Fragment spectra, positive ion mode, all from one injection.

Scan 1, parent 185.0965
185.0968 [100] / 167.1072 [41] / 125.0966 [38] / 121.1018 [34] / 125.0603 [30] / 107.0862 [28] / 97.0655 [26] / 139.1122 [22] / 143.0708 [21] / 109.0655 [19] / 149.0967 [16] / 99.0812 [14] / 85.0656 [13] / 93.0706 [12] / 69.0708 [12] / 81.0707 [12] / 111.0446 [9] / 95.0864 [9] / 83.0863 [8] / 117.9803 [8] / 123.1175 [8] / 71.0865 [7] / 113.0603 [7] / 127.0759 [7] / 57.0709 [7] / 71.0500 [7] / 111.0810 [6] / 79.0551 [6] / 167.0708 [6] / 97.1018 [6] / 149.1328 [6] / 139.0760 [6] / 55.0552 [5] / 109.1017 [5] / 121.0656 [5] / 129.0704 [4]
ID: Ion formula probably C13H13O+. Possibly formed in the source. It comes off at 14.0 min.

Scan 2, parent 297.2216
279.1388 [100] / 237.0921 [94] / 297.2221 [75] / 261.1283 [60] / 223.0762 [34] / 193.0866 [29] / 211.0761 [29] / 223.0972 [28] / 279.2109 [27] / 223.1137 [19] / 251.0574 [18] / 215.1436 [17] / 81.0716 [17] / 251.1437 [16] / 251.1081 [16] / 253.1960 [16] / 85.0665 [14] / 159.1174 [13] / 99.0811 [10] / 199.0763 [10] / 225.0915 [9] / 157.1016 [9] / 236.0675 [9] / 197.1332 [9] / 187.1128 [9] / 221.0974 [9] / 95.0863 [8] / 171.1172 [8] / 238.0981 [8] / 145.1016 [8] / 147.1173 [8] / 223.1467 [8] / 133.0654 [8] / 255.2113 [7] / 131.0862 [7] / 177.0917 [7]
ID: Neutral losses: H2O to 279.2109. Small ions: 171.1172 C13H15+, 159.1174 C12H15+, 157.1016 C12H13+, 147.1173 C11H15+, 145.1016 C11H13+, 131.0862 C10H11+, 99.0811 C6H11O+, 95.0863 C7H11+. It comes off at 14.2 min.

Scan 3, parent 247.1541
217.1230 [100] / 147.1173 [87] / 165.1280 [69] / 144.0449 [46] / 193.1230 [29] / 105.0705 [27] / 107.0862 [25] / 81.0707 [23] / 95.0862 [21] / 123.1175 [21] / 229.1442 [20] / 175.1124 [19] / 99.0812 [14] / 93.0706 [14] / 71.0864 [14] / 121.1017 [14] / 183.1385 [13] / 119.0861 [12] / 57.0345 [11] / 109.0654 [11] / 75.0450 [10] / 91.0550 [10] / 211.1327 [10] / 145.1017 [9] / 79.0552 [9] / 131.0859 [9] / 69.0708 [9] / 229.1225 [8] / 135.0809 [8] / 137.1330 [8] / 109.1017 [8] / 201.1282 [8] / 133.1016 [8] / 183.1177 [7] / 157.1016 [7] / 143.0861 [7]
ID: C12H23O5+; most likely C12H22O5 as [M+H]+. No structure assigned. It comes off at 14.2 min.
Peak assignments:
- 229.1442: C12H21O4+ loss of H2O
- 193.1230: C12H17O2+ loss of 3 H2O
- 183.1385: C11H19O2+ loss of CH2O2 + H2O
- 175.1124: C12H15O+ loss of H8O4
- 165.1280: C11H17O+ loss of CH6O4
- 157.1016: C12H13+ loss of H10O5
- 147.1173: C11H15+ loss of CH8O5
- 145.1017: C11H13+ loss of CH10O5
- 143.0861: C11H11+ loss of CH12O5
- 137.1330: C10H17+ loss of C2H6O5
- 135.0809: C9H11O+ loss of C3H12O4
- 133.1016: C10H13+ loss of C2H10O5
- 131.0859: C10H11+ loss of C2H12O5
- 123.1175: C9H15+ loss of C3H8O5
- 121.1017: C9H13+ loss of C3H10O5
- 119.0861: C9H11+ loss of C3H12O5
- 109.1017: C8H13+ loss of C4H10O5
- 109.0654: C7H9O+ loss of C5H14O4
- 107.0862: C8H11+ loss of C4H12O5
- 105.0705: C8H9+ loss of C4H14O5
- 99.0812: C6H11O+ loss of C6H12O4
- 95.0862: C7H11+ loss of C5H12O5
- 93.0706: C7H9+ loss of C5H14O5
- 91.0550: C7H7+ loss of C5H16O5
- 81.0707: C6H9+ loss of C6H14O5
- 79.0552: C6H7+ loss of C6H16O5
- 75.0450: C3H7O2+ loss of C9H16O3
- 71.0864: C5H11+ loss of C7H12O5
- 69.0708: C5H9+ loss of C7H14O5
- 57.0345: C3H5O+ loss of C9H18O4

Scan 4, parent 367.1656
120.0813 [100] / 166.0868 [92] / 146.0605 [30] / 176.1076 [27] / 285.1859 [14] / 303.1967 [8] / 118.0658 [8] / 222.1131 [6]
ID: C21H23N2O4+; most likely C21H22N2O4 as [M+H]+. No structure assigned. Class: Carboxylic acids and derivatives. It comes off at 14.2 min.
Peak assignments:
- 222.1131: C12H16NO3+ loss of C9H7NO
- 176.1076: C11H14NO+ loss of C10H9NO3
- 166.0868: C9H12NO2+
- 146.0605: C9H8NO+
- 120.0813: C8H10N+
- 118.0658: C8H8N+

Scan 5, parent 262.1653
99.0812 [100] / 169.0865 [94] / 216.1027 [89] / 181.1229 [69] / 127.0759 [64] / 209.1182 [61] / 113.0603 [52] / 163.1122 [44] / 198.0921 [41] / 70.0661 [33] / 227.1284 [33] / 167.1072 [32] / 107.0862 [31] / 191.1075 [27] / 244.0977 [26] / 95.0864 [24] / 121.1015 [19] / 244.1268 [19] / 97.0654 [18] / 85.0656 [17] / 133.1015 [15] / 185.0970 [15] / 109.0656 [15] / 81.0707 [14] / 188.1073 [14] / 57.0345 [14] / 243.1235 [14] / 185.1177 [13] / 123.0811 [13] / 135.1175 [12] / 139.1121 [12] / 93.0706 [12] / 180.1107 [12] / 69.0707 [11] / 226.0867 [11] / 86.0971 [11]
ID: Ion formula probably C12H24NO5+. It comes off at 14.0 min.
Peak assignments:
- 227.1284: C12H19O4+ loss of H2O + NH3
- 209.1182: C12H17O3+ loss of 2 H2O + NH3
- 191.1075: C12H15O2+ loss of H9NO3
- 185.1177: C10H17O3+ loss of C2H7NO2
- 181.1229: C11H17O2+ loss of CH7NO3
- 169.0865: C9H13O3+ loss of C3H11NO2
- 167.1072: C10H15O2+ loss of C2H9NO3
- 163.1122: C11H15O+ loss of CH9NO4
- 139.1121: C9H15O+ loss of C3H9NO4
- 135.1175: C10H15+ loss of C2H9NO5
- 133.1015: C10H13+ loss of C2H11NO5
- 127.0759: C7H11O2+ loss of C5H13NO3
- 123.0811: C8H11O+ loss of C4H13NO4
- 121.1015: C9H13+ loss of C3H11NO5
- 113.0603: C6H9O2+ loss of C6H15NO3
- 109.0656: C7H9O+ loss of C5H15NO4
- 107.0862: C8H11+ loss of C4H13NO5
- 99.0812: C6H11O+ loss of C6H13NO4
- 97.0654: C6H9O+ loss of C6H15NO4
- 95.0864: C7H11+ loss of C5H13NO5
- 93.0706: C7H9+ loss of C5H15NO5
- 86.0971: C5H12N+ loss of C7H12O5
- 85.0656: C5H9O+ loss of C7H15NO4
- 81.0707: C6H9+ loss of C6H15NO5
- 70.0661: C4H8N+ loss of C8H16O5
- 69.0707: C5H9+ loss of C7H15NO5
- 57.0345: C3H5O+
Chance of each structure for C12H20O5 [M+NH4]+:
- CCCC1OC(=O)C(O)CCC=CC(O)C1O: 0.13
- something else: 0.87

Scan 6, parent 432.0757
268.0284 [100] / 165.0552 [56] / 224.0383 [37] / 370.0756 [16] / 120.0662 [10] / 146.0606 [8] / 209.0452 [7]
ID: Candidate ion formulas, none certain: C20H18NO8S+ (score 0.84, explains 94%). If C20H18NO8S+: fragment formulas: 370.0756 C19H16NO5S+, 268.0284 C11H10NO5S+, 224.0383 C10H10NO3S+, 209.0452 C10H9O5+, 165.0552 C9H9O3+, 146.0606 C9H8NO+, 120.0662 C4H10NO3+. It comes off at 14.2 min.

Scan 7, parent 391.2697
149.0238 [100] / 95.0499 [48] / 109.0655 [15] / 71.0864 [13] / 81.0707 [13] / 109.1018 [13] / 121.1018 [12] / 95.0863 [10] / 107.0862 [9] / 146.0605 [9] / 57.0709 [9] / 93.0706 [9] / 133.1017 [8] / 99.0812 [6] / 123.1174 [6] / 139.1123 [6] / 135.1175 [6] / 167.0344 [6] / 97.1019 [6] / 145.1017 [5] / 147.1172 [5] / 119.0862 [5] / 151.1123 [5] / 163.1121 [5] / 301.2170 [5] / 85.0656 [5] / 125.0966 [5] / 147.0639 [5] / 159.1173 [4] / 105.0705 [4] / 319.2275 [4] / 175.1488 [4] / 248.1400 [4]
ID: Ion formula probably C20H39O7+. Another ion of the same compound would help confirm this. It comes off at 14.1 min.
Peak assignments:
- 319.2275: C20H31O3+ loss of H8O4
- 301.2170: C20H29O2+ loss of H10O5
- 175.1488: C13H19+
- 167.0344: C8H7O4+
- 163.1121: C11H15O+
- 159.1173: C12H15+
- 151.1123: C10H15O+
- 149.0238: C8H5O3+
- 147.1172: C11H15+
- 145.1017: C11H13+
- 139.1123: C9H15O+
- 135.1175: C10H15+
- 133.1017: C10H13+
- 125.0966: C8H13O+
- 123.1174: C9H15+
- 121.1018: C9H13+
- 119.0862: C9H11+
- 109.1018: C8H13+
- 109.0655: C7H9O+
- 107.0862: C8H11+
- 105.0705: C8H9+
- 99.0812: C6H11O+
- 97.1019: C7H13+
- 95.0863: C7H11+
- 95.0499: C6H7O+
- 93.0706: C7H9+
- 85.0656: C5H9O+
- 81.0707: C6H9+
- 71.0864: C5H11+
- 57.0709: C4H9+

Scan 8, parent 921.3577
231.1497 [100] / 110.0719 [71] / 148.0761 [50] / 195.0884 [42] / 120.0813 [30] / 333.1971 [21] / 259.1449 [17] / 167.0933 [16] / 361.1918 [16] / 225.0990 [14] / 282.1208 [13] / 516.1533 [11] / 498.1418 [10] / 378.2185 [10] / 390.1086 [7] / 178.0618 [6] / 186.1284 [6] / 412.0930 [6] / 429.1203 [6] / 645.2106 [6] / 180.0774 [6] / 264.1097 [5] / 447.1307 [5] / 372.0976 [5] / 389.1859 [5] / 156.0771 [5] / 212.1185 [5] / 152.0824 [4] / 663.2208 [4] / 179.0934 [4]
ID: C42H53N10O12S+; most likely C42H52N10O12S as [M+H]+. No structure assigned. Class: Carboxylic acids and derivatives. It comes off at 14.2 min.
Peak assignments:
- 259.1449: C15H19N2O2+
- 231.1497: C14H19N2O+
- 195.0884: C8H11N4O2+
- 186.1284: C13H16N+
- 156.0771: C6H10N3O2+
- 152.0824: C7H10N3O+
- 148.0761: C9H10NO+
- 120.0813: C8H10N+
- 110.0719: C5H8N3+

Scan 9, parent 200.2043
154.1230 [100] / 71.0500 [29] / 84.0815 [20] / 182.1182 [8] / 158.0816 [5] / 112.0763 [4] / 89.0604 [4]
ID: Not annotated. It comes off at 14.1 min.

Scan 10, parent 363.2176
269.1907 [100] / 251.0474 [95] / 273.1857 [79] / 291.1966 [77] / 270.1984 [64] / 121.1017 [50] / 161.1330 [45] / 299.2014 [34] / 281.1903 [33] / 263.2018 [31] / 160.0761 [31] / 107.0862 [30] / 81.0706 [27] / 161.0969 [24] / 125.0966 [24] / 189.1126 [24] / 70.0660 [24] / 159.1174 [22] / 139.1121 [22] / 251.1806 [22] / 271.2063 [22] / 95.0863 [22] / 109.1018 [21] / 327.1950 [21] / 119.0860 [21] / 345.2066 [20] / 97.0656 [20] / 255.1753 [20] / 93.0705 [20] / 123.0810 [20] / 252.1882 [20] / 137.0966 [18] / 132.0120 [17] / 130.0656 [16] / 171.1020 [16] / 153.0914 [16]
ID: Neutral losses: CH2O2 + H2O to 299.2014. Small ions: 161.1330 C12H17+, 159.1174 C12H15+, 137.0966 C9H13O+, 130.0656 C9H8N+, 125.0966 C8H13O+, 123.0810 C8H11O+, 121.1017 C9H13+, 119.0860 C9H11+, 109.1018 C8H13+, 107.0862 C8H11+, 97.0656 C6H9O+, 95.0863 C7H11+, 93.0705 C7H9+, 81.0706 C6H9+, 70.0660 C4H8N+. Commonly read as 130.0656 (indole methylene), 70.0660 (proline immonium), though other structures fit. It comes off at 14.2 min.

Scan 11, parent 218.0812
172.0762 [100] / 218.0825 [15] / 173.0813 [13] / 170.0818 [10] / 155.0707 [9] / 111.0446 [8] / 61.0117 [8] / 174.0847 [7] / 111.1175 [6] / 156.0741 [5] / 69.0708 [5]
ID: Neutral losses: CH2O2 to 172.0762. Candidate ion formulas, none certain: C12H12NO3+ (score 0.93, explains 54%). Top candidate: [M+H]+ of C12H11NO3. If C12H12NO3+: assigned ions: 172.0762 C11H10NO+, 111.0446 C6H7O2+. It comes off at 14.0 min.

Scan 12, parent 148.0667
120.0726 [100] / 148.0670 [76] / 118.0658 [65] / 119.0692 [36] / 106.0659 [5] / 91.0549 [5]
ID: Ion formula probably C9H8NO+. The selected precursor is its M+2 isotope peak. It comes off at 14.1 min.

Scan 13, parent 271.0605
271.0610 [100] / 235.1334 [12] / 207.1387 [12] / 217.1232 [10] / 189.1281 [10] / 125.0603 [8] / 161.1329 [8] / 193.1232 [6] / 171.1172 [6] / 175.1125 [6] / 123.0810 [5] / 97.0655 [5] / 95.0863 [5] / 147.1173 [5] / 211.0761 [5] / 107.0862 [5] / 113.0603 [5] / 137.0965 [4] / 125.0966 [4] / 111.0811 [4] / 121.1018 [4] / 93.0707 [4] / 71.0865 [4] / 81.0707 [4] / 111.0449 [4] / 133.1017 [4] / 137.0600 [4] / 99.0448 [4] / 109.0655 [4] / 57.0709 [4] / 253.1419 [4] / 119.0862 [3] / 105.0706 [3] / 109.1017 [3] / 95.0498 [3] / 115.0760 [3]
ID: Small ions: 115.0760 C6H11O2+, 113.0603 C6H9O2+, 99.0448 C5H7O2+, 97.0655 C6H9O+, 93.0707 C7H9+, 81.0707 C6H9+, 71.0865 C5H11+. It comes off at 14.0 min.

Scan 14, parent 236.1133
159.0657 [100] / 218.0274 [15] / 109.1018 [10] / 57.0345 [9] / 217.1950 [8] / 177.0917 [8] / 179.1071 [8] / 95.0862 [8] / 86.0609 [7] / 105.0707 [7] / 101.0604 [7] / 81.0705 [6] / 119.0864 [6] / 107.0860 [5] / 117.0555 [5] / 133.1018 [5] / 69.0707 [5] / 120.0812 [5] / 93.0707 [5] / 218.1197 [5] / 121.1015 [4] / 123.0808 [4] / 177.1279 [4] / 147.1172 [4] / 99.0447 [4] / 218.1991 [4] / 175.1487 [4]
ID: [M+NH4]+ of C9H14O6, probably triacetin, CC(=O)OCC(COC(C)=O)OC(C)=O. It comes off at 14.0 min.
Peak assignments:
- 159.0657: C7H11O4+ loss of C2H7NO2
- 123.0808: C8H11O+ loss of CH7NO5
- 117.0555: C5H9O3+ loss of C4H9NO3
- 109.1018: C8H13+ loss of CH5NO6
- 107.0860: C8H11+ loss of CH7NO6
- 105.0707: C8H9+ loss of CH9NO6
- 101.0604: C5H9O2+ loss of C4H9NO4
- 99.0447: C5H7O2+ loss of C4H11NO4
- 95.0862: C7H11+ loss of C2H7NO6
- 93.0707: C7H9+ loss of C2H9NO6
- 81.0705: C6H9+ loss of C3H9NO6
- 69.0707: C5H9+ loss of C4H9NO6
- 57.0345: C3H5O+ loss of C6H13NO5
Chance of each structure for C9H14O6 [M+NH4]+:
- triacetin, CC(=O)OCC(COC(C)=O)OC(C)=O: 0.78
- 1,1-diacetyloxypropan-2-yl acetate, CC(=O)OC(C)C(OC(C)=O)OC(C)=O: 0.09
- 3,3-diacetyloxypropyl acetate, CC(=O)OCCC(OC(C)=O)OC(C)=O: 0.05
- something else: 0.08

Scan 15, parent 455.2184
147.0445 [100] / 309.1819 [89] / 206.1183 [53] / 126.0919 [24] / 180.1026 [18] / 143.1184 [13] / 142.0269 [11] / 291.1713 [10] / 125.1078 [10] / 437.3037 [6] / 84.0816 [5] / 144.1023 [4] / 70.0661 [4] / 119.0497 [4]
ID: Candidate ion formulas, none certain: C25H31N2O6+ (score 0.69, explains 90%). Top candidate: [M+H]+ of C25H30N2O6. If C25H31N2O6+: main product ions: 309.1819 C16H25N2O4+, 291.1713 C16H23N2O3+, 206.1183 C12H16NO2+, 180.1026 C10H14NO2+, 147.0445 C9H7O2+, 144.1023 C7H14NO2+, 143.1184 C7H15N2O+, 126.0919 C7H12NO+, 125.1078 C7H13N2+, 119.0497 C8H7O+, 84.0816 C5H10N+, 70.0661 C4H8N+. It comes off at 14.0 min.

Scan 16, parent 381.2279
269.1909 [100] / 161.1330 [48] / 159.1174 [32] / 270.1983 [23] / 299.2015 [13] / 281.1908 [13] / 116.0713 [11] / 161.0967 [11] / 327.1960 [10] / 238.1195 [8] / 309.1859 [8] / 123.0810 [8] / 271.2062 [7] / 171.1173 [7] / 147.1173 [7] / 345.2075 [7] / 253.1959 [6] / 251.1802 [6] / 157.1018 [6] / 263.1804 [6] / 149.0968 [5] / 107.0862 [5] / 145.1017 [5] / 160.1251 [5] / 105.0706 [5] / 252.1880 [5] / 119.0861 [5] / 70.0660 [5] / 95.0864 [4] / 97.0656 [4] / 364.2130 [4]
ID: C21H33O6+; most likely C21H32O6 as [M+H]+. No structure assigned. Class: Steroids and steroid derivatives. It comes off at 14.2 min.
Peak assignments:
- 345.2075: C21H29O4+ loss of 2 H2O
- 327.1960: C21H27O3+ loss of 3 H2O
- 309.1859: C21H25O2+ loss of H8O4
- 299.2015: C20H27O2+ loss of CH6O4
- 281.1908: C20H25O+ loss of CH8O5
- 271.2062: C19H27O+ loss of C2H6O5
- 270.1983: C19H26O+•
- 269.1909: C19H25O+ loss of C2H8O5
- 263.1804: C20H23+ loss of CH10O6
- 253.1959: C19H25+ loss of C2H8O6
- 251.1802: C19H23+ loss of C2H10O6
- 171.1173: C13H15+
- 161.1330: C12H17+
- 161.0967: C11H13O+
- 159.1174: C12H15+
- 157.1018: C12H13+
- 149.0968: C10H13O+
- 147.1173: C11H15+
- 145.1017: C11H13+
- 123.0810: C8H11O+
- 119.0861: C9H11+
- 107.0862: C8H11+
- 105.0706: C8H9+
- 97.0656: C6H9O+
- 95.0864: C7H11+
Chance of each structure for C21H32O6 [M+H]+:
- CC12CCC(O)CC1CCC1C2C(=O)CC2(C)C1CCC2(O)C(O)C(=O)O: 0.14
- CC12CCC(=O)CC1CCC1C3CC(O)C(C(O)C(=O)O)C3(C)CC(O)C12: 0.05
- CC12CCC(O)CC1C(O)CC1C2C(=O)CC2(C)C1CCC2(O)C(=O)CO: 0.04
- something else: 0.77

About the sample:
Organism or sample type: Mus musculus
MS platform: Q-Exactive
Study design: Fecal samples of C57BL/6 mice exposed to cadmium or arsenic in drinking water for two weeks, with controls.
This injection: time: 2 weeks exposure; strain: C57BL/6; method: nanoLC Q-Exactive positive DDA; medium: drinking water; material: feces
Dataset: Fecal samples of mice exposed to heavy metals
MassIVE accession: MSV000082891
